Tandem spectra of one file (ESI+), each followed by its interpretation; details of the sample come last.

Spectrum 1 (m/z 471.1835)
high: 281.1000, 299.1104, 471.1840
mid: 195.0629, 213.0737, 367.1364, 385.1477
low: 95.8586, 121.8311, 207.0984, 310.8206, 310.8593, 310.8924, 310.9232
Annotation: [M+Na]+ of C20H32O11, probably CC(O)CC(=O)OC(C)CC(=O)OC(C)CC(=O)OC(C)CC(=O)OC(C)CC(=O)O. Class: Carboxylic acids and derivatives. Confidence 0.78. Elutes at 410 s.
Fragment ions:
195.0629 = C8H12NaO4+
213.0737 = C8H14NaO5+
281.1000 = C12H18NaO6+ (C8H14O5 lost)
299.1104 = C12H20NaO7+ (C8H12O4 lost)
367.1364 = C16H24NaO8+ (C4H8O3 lost)
385.1477 = C16H26NaO9+ (C4H6O2 lost)
471.1840 = C20H32NaO11+ (precursor)
Structure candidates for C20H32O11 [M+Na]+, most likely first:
CC(O)CC(=O)OC(C)CC(=O)OC(C)CC(=O)OC(C)CC(=O)OC(C)CC(=O)O 0.78
not listed 0.22

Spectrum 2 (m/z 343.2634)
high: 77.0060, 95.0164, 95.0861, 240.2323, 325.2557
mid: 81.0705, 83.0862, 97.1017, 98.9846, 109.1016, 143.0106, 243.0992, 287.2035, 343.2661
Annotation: Small ions: 109.1016 C8H13+, 97.1017 C7H13+, 95.0861 C7H11+, 83.0862 C6H11+, 81.0705 C6H9+. Elutes at 433 s.

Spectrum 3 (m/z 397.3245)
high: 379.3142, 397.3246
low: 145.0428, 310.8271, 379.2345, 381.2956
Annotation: Tentative formulas, best first: C23H45N2OS+ 0.38. Elutes at 418 s.

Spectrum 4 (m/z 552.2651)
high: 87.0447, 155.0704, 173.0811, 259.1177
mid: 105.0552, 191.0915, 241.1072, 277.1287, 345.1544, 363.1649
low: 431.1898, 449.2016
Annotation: [M+NH4]+ of C24H38O13, probably CC(O)CC(=O)OC(C)CC(=O)OC(C)CC(=O)OC(C)CC(=O)OC(C)CC(=O)OC(C)CC(=O)O. Class: Carboxylic acids and derivatives. Confidence 0.76. Elutes at 431 s.
Fragment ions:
87.0447 = C4H7O2+
105.0552 = C4H9O3+
155.0704 = C8H11O3+
173.0811 = C8H13O4+
191.0915 = C8H15O5+
241.1072 = C12H17O5+
259.1177 = C12H19O6+
277.1287 = C12H21O7+
345.1544 = C16H25O8+
363.1649 = C16H27O9+ (C8H15NO4 lost)
Structure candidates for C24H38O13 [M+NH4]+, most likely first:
CC(O)CC(=O)OC(C)CC(=O)OC(C)CC(=O)OC(C)CC(=O)OC(C)CC(=O)OC(C)CC(=O)O 0.76
not listed 0.24

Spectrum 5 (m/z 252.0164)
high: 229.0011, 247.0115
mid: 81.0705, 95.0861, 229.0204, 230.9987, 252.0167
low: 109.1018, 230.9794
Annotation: Unknown. Elutes at 438 s.

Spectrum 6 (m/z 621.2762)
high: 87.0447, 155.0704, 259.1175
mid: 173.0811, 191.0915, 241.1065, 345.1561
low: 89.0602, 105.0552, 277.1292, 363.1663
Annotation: Tentatively CC(O)CC(=O)OC(C)CC(=O)OC(C)CC(=O)OC(C)CC(=O)OC(C)CC(=O)OC(C)CC(=O)OC(C)CC(=O)O (C28H44O15, [M+H]+). Class: Carboxylic acids and derivatives. Confidence 0.65. Elutes at 440 s.
Fragment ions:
87.0447 = C4H7O2+
105.0552 = C4H9O3+
155.0704 = C8H11O3+
173.0811 = C8H13O4+
191.0915 = C8H15O5+
259.1175 = C12H19O6+
277.1292 = C12H21O7+
345.1561 = C16H25O8+
Structure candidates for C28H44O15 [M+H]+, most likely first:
CC(O)CC(=O)OC(C)CC(=O)OC(C)CC(=O)OC(C)CC(=O)OC(C)CC(=O)OC(C)CC(=O)OC(C)CC(=O)O 0.65
not listed 0.35

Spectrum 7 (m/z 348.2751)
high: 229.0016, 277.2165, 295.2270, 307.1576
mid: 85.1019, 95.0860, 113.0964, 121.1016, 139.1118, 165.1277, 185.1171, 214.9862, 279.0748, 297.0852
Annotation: Small ions: 121.1016 C9H13+, 113.0964 C7H13O+, 95.0860 C7H11+, 85.1019 C6H13+. Elutes at 433 s.

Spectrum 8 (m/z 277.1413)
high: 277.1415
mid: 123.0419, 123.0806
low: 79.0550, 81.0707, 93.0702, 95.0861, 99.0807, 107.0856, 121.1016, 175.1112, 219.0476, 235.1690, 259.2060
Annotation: Ion formula probably C14H22NaO4+. Confidence 0.56. Elutes at 438 s.
Fragment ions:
79.0550 = C6H7+ (C8H15NaO4 lost)
81.0707 = C6H9+ (C8H13NaO4 lost)
93.0702 = C7H9+ (C7H13NaO4 lost)
95.0861 = C7H11+ (C7H11NaO4 lost)
99.0807 = C6H11O+ (C8H11NaO3 lost)
107.0856 = C8H11+ (C6H11NaO4 lost)
121.1016 = C9H13+ (C5H9NaO4 lost)
123.0419 = C5H8NaO2+ (C9H14O2 lost)
123.0806 = C8H11O+ (C6H11NaO3 lost)
277.1415 = C14H22NaO4+ (precursor)

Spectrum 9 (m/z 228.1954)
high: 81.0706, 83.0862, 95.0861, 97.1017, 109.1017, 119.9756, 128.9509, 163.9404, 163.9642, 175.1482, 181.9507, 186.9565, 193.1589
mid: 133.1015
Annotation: Composition C13H26NO2+; not identified further. Confidence 1.00. Elutes at 442 s.
Fragment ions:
81.0706 = C6H9+ (C7H17NO2 lost)
83.0862 = C6H11+ (C7H15NO2 lost)
95.0861 = C7H11+ (C6H15NO2 lost)
97.1017 = C7H13+ (C6H13NO2 lost)
109.1017 = C8H13+ (C5H13NO2 lost)
133.1015 = C10H13+ (C3H13NO2 lost)
175.1482 = C13H19+ (2 H2O + NH3 lost)
193.1589 = C13H21O+ (H2O + NH3 lost)

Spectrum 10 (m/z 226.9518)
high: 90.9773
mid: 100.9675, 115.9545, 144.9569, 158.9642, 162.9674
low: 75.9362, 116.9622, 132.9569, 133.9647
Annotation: Likely inorganic or metal-containing ion. Confidence 0.80. Elutes at 58 s.

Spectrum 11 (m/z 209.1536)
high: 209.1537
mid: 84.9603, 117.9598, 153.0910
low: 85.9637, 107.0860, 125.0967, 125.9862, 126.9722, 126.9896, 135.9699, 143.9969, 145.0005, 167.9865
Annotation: Ion formula probably C13H21O2+. This spectrum alone may not be enough to confirm it. Elutes at 410 s.

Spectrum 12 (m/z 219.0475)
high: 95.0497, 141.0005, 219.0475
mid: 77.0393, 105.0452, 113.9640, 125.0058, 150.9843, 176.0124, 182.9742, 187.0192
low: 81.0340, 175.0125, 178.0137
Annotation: Tentatively Diphenylsulfone, O=S(=O)(c1ccccc1)c1ccccc1 (C12H10O2S, [M+H]+). This ion alone may not settle the call. Confidence 0.56. Elutes at 439 s.
Fragment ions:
77.0393 = C6H5+ (C6H6O2S lost)
95.0497 = C6H7O+ (C6H4OS lost)
125.0058 = C6H5OS+ (C6H6O lost)
141.0005 = C6H5O2S+ (C6H6 lost)
219.0475 = C12H11O2S+ (precursor)

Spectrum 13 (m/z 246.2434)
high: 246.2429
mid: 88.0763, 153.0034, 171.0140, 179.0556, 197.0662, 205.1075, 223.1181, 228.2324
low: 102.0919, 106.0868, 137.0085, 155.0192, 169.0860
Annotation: Ion formula probably C14H32NO2+. Elutes at 361 s.

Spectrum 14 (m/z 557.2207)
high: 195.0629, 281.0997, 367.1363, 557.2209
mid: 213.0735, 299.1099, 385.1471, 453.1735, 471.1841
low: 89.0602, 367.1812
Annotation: [M+Na]+ of C24H38O13, probably CC(O)CC(=O)OC(C)CC(=O)OC(C)CC(=O)OC(C)CC(=O)OC(C)CC(=O)OC(C)CC(=O)O. Class: Carboxylic acids and derivatives. Confidence 0.79. Elutes at 429 s.
Fragment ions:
195.0629 = C8H12NaO4+
213.0735 = C8H14NaO5+
281.0997 = C12H18NaO6+
367.1363 = C16H24NaO8+ (C8H14O5 lost)
385.1471 = C16H26NaO9+ (C8H12O4 lost)
453.1735 = C20H30NaO10+ (C4H8O3 lost)
471.1841 = C20H32NaO11+ (C4H6O2 lost)
557.2209 = C24H38NaO13+ (precursor)
Structure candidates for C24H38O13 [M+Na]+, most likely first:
CC(O)CC(=O)OC(C)CC(=O)OC(C)CC(=O)OC(C)CC(=O)OC(C)CC(=O)OC(C)CC(=O)O 0.79
not listed 0.21

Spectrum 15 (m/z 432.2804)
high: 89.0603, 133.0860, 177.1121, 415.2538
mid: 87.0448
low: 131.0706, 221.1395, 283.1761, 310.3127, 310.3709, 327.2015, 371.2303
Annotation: [M+NH4]+ of C18H38O10, probably Nonaethylene glycol, OCCOCCOCCOCCOCCOCCOCCOCCOCCO. Class: Organooxygen compounds. Confidence 0.77. Elutes at 267 s.
Fragment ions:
87.0448 = C4H7O2+
89.0603 = C4H9O2+ (piece *CCOCCO)
133.0860 = C6H13O3+ (piece *CCOCCOCCO)
177.1121 = C8H17O4+ (piece *CCOCCOCCOCCO)
415.2538 = C18H39O10+ (NH3 lost)
Structure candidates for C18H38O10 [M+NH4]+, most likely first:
Nonaethylene glycol, OCCOCCOCCOCCOCCOCCOCCOCCOCCO 0.77
not listed 0.23

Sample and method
Acquired on: Q Exactive
Sample metadata: run type: blank
Dataset: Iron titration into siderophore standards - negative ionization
